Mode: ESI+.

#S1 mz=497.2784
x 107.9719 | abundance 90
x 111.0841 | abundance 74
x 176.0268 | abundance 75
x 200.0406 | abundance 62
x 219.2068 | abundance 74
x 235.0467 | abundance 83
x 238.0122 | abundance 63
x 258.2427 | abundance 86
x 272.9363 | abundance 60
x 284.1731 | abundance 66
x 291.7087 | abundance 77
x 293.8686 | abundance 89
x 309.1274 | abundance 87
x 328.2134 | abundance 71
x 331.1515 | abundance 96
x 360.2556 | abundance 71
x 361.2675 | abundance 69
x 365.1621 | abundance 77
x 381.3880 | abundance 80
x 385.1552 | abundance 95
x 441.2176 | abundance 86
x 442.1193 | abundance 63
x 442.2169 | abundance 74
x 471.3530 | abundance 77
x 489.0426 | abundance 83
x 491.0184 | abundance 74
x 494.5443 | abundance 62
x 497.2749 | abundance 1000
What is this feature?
Tentative composition C28H43NaO4P+. Another ion of the same compound would help confirm this. It comes off at 446 s.

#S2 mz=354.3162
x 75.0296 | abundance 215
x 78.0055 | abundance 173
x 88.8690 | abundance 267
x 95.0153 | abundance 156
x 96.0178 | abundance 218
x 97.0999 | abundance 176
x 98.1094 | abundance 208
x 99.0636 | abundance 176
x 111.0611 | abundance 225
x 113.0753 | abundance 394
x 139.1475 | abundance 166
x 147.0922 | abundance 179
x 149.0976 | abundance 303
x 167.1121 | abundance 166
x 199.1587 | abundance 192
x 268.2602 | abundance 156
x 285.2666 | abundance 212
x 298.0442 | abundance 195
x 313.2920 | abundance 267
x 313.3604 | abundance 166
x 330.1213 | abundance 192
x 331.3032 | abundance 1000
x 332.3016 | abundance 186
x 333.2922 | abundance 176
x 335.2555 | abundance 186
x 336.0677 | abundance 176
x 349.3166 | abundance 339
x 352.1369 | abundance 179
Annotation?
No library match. No formula scored well. Small ions: 139.1475 C10H19+, 97.0999 C7H13+, 96.0178 C3H2N3O+. It comes off at 446 s.

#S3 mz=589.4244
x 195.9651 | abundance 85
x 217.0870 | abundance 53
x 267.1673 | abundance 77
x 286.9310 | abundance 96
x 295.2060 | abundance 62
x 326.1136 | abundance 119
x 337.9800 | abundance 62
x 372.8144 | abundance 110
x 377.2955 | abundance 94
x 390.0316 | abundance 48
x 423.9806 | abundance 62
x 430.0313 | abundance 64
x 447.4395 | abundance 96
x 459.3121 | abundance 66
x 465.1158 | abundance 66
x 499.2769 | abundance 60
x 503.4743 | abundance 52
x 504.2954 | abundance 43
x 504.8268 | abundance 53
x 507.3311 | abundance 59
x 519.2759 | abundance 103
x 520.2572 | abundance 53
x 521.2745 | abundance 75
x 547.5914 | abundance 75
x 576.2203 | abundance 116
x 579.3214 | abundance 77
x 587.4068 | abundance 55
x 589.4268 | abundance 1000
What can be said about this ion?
Tentative composition C30H62NaO9+. Another ion of the same compound would help confirm this. It comes off at 447 s.

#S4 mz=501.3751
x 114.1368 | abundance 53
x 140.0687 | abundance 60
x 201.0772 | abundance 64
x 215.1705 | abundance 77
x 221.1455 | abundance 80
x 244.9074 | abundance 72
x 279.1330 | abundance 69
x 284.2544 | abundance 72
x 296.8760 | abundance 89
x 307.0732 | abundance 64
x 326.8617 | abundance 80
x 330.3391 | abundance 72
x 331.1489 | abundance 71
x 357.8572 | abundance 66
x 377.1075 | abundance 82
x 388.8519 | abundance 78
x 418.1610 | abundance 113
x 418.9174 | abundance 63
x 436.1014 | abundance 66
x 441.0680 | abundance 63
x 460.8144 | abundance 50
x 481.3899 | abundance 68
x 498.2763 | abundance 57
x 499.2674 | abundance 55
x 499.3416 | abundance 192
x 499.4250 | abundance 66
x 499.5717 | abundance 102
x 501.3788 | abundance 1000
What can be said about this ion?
The ion is C26H54NaO7+. Another ion of the same compound would help confirm this. It comes off at 449 s.

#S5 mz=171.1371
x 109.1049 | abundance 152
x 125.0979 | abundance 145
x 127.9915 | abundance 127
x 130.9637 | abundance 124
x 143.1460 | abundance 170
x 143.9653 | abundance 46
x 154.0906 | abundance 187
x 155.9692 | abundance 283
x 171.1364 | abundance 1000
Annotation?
Tentative composition C10H19O2+. It comes off at 453 s.

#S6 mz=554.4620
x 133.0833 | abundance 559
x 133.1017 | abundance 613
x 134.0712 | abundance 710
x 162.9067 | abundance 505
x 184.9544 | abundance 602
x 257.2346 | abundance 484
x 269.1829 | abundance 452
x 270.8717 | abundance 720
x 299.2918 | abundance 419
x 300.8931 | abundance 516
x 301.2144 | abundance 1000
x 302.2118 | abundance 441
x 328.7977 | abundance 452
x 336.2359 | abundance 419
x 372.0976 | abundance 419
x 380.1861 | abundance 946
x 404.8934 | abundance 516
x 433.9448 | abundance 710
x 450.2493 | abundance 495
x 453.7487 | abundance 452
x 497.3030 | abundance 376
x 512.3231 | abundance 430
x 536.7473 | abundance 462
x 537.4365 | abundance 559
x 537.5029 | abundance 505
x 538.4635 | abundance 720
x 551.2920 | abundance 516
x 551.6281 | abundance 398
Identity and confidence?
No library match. No formula scored well. Precursor loses NH3 to 537.4365. Small ions: 133.1017 C10H13+. It comes off at 468 s.

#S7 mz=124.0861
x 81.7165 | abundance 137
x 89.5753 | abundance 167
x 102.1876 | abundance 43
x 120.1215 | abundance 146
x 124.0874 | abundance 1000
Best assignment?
Tentative composition C6H10N3+. This scan alone may not settle the call. It comes off at 487 s.

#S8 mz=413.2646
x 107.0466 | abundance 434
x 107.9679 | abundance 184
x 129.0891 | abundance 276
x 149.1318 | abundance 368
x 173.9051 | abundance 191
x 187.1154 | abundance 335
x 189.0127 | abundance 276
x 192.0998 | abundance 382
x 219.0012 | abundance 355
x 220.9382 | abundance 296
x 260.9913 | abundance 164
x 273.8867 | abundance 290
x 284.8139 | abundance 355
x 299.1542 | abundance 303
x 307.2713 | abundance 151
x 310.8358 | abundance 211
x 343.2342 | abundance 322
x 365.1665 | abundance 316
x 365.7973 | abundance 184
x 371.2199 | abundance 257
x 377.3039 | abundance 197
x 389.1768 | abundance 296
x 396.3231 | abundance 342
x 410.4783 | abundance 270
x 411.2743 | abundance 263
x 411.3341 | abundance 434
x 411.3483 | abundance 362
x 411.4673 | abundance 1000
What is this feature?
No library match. No formula scored well. Precursor loses C3H6 to 371.2199. Small ions: 149.1318 C11H17+. It comes off at 489 s.

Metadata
Organism or sample type: Homo sapiens
MS platform: maXis
Preparation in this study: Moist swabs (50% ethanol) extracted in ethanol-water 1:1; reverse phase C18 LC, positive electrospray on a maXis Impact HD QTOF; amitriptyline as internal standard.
Extract: ethanol-water (1:1)
Method: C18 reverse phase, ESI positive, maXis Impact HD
Material: skin swab, pinky finger
Dataset: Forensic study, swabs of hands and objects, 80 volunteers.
